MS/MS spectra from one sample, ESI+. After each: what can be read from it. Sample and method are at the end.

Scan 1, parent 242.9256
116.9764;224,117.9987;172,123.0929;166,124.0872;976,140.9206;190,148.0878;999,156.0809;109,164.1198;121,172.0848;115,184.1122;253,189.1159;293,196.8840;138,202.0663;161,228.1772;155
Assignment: Precursor loses C2H6O to 196.8840. Elutes at 13.4 min. Collision energy 15.

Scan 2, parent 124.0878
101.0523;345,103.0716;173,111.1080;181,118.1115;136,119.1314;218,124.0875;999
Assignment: Ion formula probably C6H10N3+. This scan alone may not settle the call. Elutes at 12.5 min. Collision energy 15.

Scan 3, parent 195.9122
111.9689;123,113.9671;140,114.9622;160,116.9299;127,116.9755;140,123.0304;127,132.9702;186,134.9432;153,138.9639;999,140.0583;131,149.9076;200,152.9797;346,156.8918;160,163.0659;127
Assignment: Reads as inorganic or metal-containing ion. This scan alone may not settle the call. Estimated probability 0.78. Elutes at 13.7 min. Collision energy 15.

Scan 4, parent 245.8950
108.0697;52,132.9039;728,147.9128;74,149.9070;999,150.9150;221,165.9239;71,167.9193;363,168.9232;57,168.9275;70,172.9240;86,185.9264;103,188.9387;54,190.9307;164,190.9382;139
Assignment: Reads as inorganic or metal-containing ion. Estimated probability 0.80. Elutes at 13.8 min. Collision energy 15.

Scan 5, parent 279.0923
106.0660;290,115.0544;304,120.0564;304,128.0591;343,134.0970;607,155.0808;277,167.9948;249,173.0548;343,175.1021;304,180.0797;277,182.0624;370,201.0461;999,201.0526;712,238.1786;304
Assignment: Composition C18H16OP+; not identified further. This scan alone may not settle the call. Much of the strong signal is not assigned to this ion. The spectrum may be mixed. Elutes at 12.4 min. Collision energy 15.

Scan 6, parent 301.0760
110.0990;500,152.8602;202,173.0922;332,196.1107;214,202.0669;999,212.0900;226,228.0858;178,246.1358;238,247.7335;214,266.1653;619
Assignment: Ion formula probably C18H15NaOP+. Another ion of the same compound would help confirm this. Much of the strong signal is not assigned to this ion. The spectrum may be mixed. Elutes at 12.6 min. Collision energy 15.

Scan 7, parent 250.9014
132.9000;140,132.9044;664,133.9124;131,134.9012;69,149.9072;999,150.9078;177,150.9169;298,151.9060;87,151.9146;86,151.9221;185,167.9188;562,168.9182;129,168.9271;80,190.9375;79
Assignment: Reads as inorganic or metal-containing ion. Estimated probability 0.80. Elutes at 13.8 min. Collision energy 15.

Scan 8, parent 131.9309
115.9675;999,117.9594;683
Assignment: Reads as inorganic or metal-containing ion. This scan alone may not settle the call. Estimated probability 0.78. Elutes at 13.5 min. Collision energy 15.

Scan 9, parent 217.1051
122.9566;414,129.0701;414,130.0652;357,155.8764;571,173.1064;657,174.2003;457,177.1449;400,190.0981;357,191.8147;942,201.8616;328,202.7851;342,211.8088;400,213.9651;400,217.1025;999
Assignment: By mass alone: 129.0701 C10H9+. Elutes at 13.0 min. Collision energy 15.

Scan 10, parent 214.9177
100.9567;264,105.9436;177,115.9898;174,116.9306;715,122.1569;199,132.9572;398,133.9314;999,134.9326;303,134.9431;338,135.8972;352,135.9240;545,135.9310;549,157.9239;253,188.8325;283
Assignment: Reads as inorganic or metal-containing ion. This scan alone may not settle the call. Estimated probability 0.78. Elutes at 13.4 min. Collision energy 15.

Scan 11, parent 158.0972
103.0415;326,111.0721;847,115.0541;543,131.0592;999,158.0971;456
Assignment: Composition C11H12N+; not identified further. This scan alone may not settle the call. Much of the strong signal is not assigned to this ion. The spectrum may be mixed. Elutes at 13.1 min. Collision energy 15.

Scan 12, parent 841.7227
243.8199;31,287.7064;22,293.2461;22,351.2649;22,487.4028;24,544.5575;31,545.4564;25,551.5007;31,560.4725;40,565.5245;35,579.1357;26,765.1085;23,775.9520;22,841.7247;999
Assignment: Ion formula probably C52H98NaO6+. Another ion of the same compound would help confirm this. Elutes at 11.8 min. Collision energy 15.

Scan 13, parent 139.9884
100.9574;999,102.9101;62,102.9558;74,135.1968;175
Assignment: Reads as inorganic or metal-containing ion. This scan alone may not settle the call. Estimated probability 0.78. Elutes at 13.4 min. Collision energy 15.

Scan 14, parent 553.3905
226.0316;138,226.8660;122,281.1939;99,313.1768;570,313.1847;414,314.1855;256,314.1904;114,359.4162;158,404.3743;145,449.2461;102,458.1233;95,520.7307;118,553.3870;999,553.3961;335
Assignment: Ion formula probably C30H58NaO5S+. This scan alone may not settle the call. Elutes at 12.4 min. Collision energy 15.

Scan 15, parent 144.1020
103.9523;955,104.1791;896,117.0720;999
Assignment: Composition C7H14NO2+; not identified further. This scan alone may not settle the call. Much of the strong signal is not assigned to this ion. Elutes at 13.0 min. Collision energy 15.

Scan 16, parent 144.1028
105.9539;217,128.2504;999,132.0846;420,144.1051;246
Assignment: Ion formula probably C7H14NO2+. This scan alone may not settle the call. Much of the strong signal is not assigned to this ion. Elutes at 12.1 min. Collision energy 15.

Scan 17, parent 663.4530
327.0761;631 C18H16O4P+,374.0471;191,383.1411;999 C22H24O4P+,384.1397;320,439.2012;600 C26H32O4P+,495.2606;863,495.2694;859 C30H40O4P+,496.2693;917,497.2782;248 C30H42O4P+,551.3250;507 C34H48O4P+,551.3364;345,607.3909;760 C38H56O4P+,608.3878;484,663.4542;330 C42H64O4P+ precursor
Assignment: C42H64O4P+; most likely C42H63O4P as [M+H]+. No structure assigned. Estimated probability 0.79. Elutes at 12.8 min. Collision energy 15.
Chance of each structure for C42H63O4P [M+H]+: Tris(2,4-di-tert-butylphenyl)phosphate, CC(C)(C)c1ccc(OP(=O)(Oc2ccc(C(C)(C)C)cc2C(C)(C)C)Oc2ccc(C(C)(C)C)cc2C(C)(C)C)c(C(C)(C)C)c1 (0.41); tris(2,6-ditert-butylphenyl) phosphate, CC(C)(C)c1cccc(C(C)(C)C)c1OP(=O)(Oc1c(C(C)(C)C)cccc1C(C)(C)C)Oc1c(C(C)(C)C)cccc1C(C)(C)C (0.03); something else (0.56)

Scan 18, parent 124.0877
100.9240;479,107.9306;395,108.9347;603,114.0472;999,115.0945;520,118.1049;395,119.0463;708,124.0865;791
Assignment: Ion formula probably C6H10N3+. This scan alone may not settle the call. Much of the strong signal is not assigned to this ion. Elutes at 12.0 min. Collision energy 15.

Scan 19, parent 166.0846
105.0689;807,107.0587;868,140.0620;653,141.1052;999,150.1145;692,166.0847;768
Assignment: Ion formula probably C7H13NNaO2+. Another ion of the same compound would help confirm this. Much of the strong signal is not assigned to this ion. The spectrum may be mixed. Elutes at 12.0 min. Collision energy 15.

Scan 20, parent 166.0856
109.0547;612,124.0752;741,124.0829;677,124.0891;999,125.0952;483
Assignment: C9H12NO2+; most likely C9H11NO2 as [M+H]+. No structure assigned. The spectrum may be mixed. Elutes at 12.9 min. Collision energy 15.

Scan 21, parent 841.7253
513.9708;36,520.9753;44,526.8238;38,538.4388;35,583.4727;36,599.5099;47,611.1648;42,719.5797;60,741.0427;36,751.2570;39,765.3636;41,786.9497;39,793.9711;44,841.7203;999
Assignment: Ion formula probably C52H98NaO6+. Another ion of the same compound would help confirm this. Elutes at 12.7 min. Collision energy 15.

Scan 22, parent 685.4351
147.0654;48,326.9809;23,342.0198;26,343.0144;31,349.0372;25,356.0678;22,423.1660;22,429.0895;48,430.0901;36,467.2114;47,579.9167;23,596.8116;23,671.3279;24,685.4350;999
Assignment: Composition C42H63NaO4P+; not identified further. Another ion of the same compound would help confirm this. Elutes at 12.8 min. Collision energy 15.

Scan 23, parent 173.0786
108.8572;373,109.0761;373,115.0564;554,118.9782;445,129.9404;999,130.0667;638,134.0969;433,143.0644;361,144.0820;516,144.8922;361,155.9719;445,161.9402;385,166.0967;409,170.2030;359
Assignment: By mass alone: 109.0761 C6H9N2+. Elutes at 11.6 min. Collision energy 15.

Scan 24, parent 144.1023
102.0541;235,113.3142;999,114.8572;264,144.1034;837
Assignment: Ion formula probably C7H14NO2+. This scan alone may not settle the call. Much of the strong signal is not assigned to this ion. The spectrum may be mixed. Elutes at 13.5 min. Collision energy 15.

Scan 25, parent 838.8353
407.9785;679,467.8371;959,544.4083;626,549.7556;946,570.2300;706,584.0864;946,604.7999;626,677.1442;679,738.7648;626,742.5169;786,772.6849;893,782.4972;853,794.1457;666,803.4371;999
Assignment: Likely salt cluster ion: C12H8O20F6Na11+. This scan alone may not settle the call. Estimated probability 0.88. Elutes at 13.4 min. Collision energy 15.

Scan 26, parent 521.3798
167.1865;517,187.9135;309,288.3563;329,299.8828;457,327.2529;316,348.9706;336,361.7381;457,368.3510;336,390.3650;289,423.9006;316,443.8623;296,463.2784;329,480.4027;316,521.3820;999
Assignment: Ion formula probably C29H54NaO6+. This scan alone may not settle the call. Much of the strong signal is not assigned to this ion. Elutes at 12.5 min. Collision energy 15.

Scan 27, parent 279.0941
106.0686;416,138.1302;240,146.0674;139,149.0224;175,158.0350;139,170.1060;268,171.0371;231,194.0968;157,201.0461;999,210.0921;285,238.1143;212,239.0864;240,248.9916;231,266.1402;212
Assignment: Tentatively Triphenylphosphine oxide, O=P(c1ccccc1)(c1ccccc1)c1ccccc1 (C18H15OP, [M+H]+). Much of the strong signal is not assigned to this ion. The spectrum may be mixed. Elutes at 12.8 min. Collision energy 15.

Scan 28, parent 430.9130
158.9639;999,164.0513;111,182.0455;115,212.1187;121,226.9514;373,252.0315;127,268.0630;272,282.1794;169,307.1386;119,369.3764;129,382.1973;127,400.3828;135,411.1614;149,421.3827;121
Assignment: Likely salt cluster ion: C6O6F9Na4+. This scan alone may not settle the call. Estimated probability 0.89. Elutes at 13.3 min. Collision energy 15.

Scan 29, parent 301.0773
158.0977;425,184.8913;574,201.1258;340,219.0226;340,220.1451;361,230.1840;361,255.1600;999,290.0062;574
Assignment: Ion formula probably C18H15NaOP+. Another ion of the same compound would help confirm this. Much of the strong signal is not assigned to this ion. The spectrum may be mixed. Elutes at 13.1 min. Collision energy 15.

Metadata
Acquired on: Waters SYNAPT G2-S
